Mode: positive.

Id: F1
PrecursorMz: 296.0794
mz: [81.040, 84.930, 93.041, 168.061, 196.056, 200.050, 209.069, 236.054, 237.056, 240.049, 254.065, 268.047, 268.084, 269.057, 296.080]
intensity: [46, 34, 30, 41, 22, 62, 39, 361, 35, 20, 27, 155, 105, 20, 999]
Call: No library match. No confident formula. Neutral losses: CO to 268.084, C2H4 to 268.047. It comes off at 2.2 min.

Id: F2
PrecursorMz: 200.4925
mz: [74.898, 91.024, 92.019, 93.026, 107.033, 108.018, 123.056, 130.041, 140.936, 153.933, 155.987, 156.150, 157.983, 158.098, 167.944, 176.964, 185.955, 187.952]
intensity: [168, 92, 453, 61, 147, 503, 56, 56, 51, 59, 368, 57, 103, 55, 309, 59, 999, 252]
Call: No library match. No confident formula. It comes off at 2.8 min.

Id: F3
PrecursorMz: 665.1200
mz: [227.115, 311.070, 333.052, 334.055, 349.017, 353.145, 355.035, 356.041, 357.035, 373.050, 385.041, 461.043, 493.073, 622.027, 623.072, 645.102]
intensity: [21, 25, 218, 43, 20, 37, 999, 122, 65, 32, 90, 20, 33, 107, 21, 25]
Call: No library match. Ranked ion formulas (unconfirmed): C19H30N4O20P+ (89% of fragment height). It comes off at 3.4 min.

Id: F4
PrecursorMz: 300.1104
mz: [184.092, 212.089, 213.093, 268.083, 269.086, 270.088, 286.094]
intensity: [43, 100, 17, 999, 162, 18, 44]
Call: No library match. No confident formula. Neutral losses: CH4O to 268.083. It comes off at 4.2 min.

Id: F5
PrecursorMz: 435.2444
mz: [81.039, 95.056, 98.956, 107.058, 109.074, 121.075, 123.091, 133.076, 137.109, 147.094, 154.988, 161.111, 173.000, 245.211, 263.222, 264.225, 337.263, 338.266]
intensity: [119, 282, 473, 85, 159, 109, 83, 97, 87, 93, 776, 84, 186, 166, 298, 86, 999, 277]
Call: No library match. No confident formula. Small ions: 133.076 C8H9N2+, 123.091 C7H11N2+. It comes off at 5.1 min.

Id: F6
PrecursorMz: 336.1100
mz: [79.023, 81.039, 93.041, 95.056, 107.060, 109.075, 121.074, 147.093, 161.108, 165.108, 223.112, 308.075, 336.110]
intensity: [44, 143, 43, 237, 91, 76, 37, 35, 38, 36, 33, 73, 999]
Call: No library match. No confident formula. Small ions: 161.108 C10H13N2+, 107.060 C6H7N2+. It comes off at 5.1 min.

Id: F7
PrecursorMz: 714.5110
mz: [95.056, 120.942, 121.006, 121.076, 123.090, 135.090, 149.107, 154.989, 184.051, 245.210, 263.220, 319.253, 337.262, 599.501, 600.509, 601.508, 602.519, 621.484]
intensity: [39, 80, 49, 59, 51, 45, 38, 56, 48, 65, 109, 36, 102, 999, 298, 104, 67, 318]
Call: Ion formula probably C39H73NO8P+. This scan alone may not settle the call. It comes off at 5.9 min.
Peaks: 621.484 C34H70O7P+ (loss of C5H3NO); 601.508 C38H67NO4+•; 600.509 C35H71NO4P+ (loss of C4H2O4); 337.262 C20H35NO3+•; 245.210 C14H29O3+; 154.989 C6H4O3P+; 121.006 C3H6O3P+

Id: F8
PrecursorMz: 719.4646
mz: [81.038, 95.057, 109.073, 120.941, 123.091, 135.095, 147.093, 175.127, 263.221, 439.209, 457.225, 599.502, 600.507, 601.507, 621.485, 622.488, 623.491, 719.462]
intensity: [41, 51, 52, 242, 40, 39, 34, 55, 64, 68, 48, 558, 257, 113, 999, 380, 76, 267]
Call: Tentatively the lipid PA 36:4 (C39H69O8P, [M+Na]+). It comes off at 6.1 min.
Peaks: 719.462 precursor; 621.485 C39H66NaO4+ (loss of H3PO4); 599.502 C37H68NaO4+ (loss of C2HO4P); 263.221 C14H31O4+

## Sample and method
MS platform: impact HD
Run type: pooled QC
Dataset: Mount Pisgah Mushrooms 2019 Samples
